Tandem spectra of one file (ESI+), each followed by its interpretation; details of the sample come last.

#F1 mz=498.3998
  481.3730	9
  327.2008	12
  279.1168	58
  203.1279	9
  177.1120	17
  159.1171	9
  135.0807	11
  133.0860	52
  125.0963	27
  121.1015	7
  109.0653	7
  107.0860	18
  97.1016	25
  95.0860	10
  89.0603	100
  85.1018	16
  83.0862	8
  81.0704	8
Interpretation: [M+NH4]+ of C25H52O8; a weak lead is CCCCCCCCCCCOCCOCCOCCOCCOCCOCCOCCO or something close to it. Class: Organooxygen compounds. RT = 637 s.
Assigned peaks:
m/z 81.0704 C6H9+
m/z 83.0862 C6H11+
m/z 85.1018 C6H13+
m/z 89.0603 C4H9O2+
m/z 95.0860 C7H11+
m/z 97.1016 C7H13+
m/z 107.0860 C8H11+
m/z 109.0653 C7H9O+
m/z 121.1015 C9H13+
m/z 125.0963 C8H13O+
m/z 133.0860 C6H13O3+
m/z 135.0807 C9H11O+
m/z 159.1171 C12H15+
m/z 177.1120 C8H17O4+
m/z 203.1279 C10H19O4+
m/z 327.2008 C14H31O8+
m/z 481.3730 C25H53O8+ (NH3 lost)
Possible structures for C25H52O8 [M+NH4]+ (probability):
CCCCCCCCCCCOCCOCCOCCOCCOCCOCCOCCO, p=0.27
none of these, p=0.73

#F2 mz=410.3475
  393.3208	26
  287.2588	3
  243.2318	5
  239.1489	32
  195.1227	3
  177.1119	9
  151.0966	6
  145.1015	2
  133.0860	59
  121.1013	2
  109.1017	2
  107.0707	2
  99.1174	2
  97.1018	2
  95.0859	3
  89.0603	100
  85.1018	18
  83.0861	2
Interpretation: [M+NH4]+ of C21H44O6; a weak lead is 2-[2-[2-[2-(2-undecoxyethoxy)ethoxy]ethoxy]ethoxy]ethanol, CCCCCCCCCCCOCCOCCOCCOCCOCCO or something close to it. Class: Organooxygen compounds. RT = 638 s.
Assigned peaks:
m/z 85.1018 C6H13+
m/z 151.0966 C6H15O4+
m/z 239.1489 C10H23O6+
m/z 393.3208 C21H45O6+ (NH3 lost)
Possible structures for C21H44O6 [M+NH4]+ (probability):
2-[2-[2-[2-(2-undecoxyethoxy)ethoxy]ethoxy]ethoxy]ethanol, CCCCCCCCCCCOCCOCCOCCOCCOCCO, p=0.65
CC(C)CCCCCCCCOCCOCCOCCOCCOCCO, p=0.05
none of these, p=0.30

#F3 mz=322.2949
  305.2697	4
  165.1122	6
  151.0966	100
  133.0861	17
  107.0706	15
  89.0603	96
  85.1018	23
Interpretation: [M+NH4]+ of C17H36O4; a weak lead is 2-[2-(2-undecoxyethoxy)ethoxy]ethanol, CCCCCCCCCCCOCCOCCOCCO or something close to it. Class: Organooxygen compounds. RT = 637 s.
Assigned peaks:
m/z 85.1018 C6H13+
m/z 107.0706 C4H11O3+
m/z 151.0966 C6H15O4+
m/z 165.1122 C7H17O4+
Possible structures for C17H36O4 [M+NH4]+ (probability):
2-[2-(2-undecoxyethoxy)ethoxy]ethanol, CCCCCCCCCCCOCCOCCOCCO, p=0.69
2-[2-[2-(9-methyldecoxy)ethoxy]ethoxy]ethanol, CC(C)CCCCCCCCOCCOCCOCCO, p=0.07
none of these, p=0.24

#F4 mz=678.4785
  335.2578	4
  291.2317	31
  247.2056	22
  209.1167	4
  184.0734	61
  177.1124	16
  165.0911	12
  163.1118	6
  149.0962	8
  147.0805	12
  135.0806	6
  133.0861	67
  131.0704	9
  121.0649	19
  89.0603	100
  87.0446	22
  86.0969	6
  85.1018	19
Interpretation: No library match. No confident formula. Fragments with one fitting formula: 149.0962 C10H13O+, 135.0806 C9H11O+, 133.0861 C6H13O3+, 131.0704 C6H11O3+, 121.0649 C8H9O+, 89.0603 C4H9O2+, 87.0446 C4H7O2+, 86.0969 C5H12N+, 85.1018 C6H13+. Commonly read as 133.0861 (polyethylene glycol unit), 89.0603 (polyethylene glycol unit), though other structures fit. RT = 638 s

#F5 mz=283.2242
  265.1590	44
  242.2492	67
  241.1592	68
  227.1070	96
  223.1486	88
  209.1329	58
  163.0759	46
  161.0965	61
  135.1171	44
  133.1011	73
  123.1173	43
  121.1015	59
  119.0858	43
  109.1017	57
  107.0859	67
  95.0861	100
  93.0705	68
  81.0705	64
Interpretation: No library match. No confident formula. Fragments with one fitting formula: 81.0705 C6H9+. RT = 640 s

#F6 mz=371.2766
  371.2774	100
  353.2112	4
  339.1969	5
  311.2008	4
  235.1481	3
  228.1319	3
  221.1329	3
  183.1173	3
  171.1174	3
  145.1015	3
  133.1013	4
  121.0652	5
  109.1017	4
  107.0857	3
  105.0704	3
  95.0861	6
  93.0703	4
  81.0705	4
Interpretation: The ion is C19H40NaO5+. This ion alone may not settle the call. RT = 639 s

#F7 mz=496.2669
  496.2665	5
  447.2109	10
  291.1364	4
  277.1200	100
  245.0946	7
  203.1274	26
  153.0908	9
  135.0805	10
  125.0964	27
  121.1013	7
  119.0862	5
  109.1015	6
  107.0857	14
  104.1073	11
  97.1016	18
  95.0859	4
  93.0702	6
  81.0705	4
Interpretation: Ion C23H43ClNO8+, likely [M+NH4]+ of C23H39ClO8; structure open. Class: Carboxylic acids and derivatives. RT = 638 s.
Assigned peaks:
m/z 81.0705 C6H9+
m/z 93.0702 C7H9+
m/z 95.0859 C7H11+
m/z 97.1016 C7H13+
m/z 107.0857 C8H11+
m/z 109.1015 C8H13+
m/z 119.0862 C9H11+
m/z 121.1013 C9H13+
m/z 125.0964 C8H13O+
m/z 135.0805 C9H11O+
m/z 153.0908 C9H13O2+
m/z 203.1274 C10H19O4+
m/z 245.0946 C12H18ClO3+
m/z 277.1200 C13H22ClO4+
m/z 291.1364 C14H24ClO4+
m/z 496.2665 precursor

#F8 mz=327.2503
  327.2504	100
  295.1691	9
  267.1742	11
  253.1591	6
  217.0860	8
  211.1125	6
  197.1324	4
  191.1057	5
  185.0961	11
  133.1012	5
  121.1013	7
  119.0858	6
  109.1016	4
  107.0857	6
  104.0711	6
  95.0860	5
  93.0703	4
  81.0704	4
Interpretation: The ion is C17H36NaO4+. This ion alone may not settle the call. RT = 640 s

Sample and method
Source given for the study: environmental samples
MS platform: Q Exactive
Preparation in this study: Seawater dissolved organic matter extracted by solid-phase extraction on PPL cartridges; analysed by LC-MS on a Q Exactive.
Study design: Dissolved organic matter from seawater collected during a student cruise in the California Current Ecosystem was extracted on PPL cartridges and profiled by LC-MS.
Sample: setting: California Current Ecosystem, open ocean; material: seawater dissolved organic matter; extract: solid-phase extraction, PPL cartridge
Study: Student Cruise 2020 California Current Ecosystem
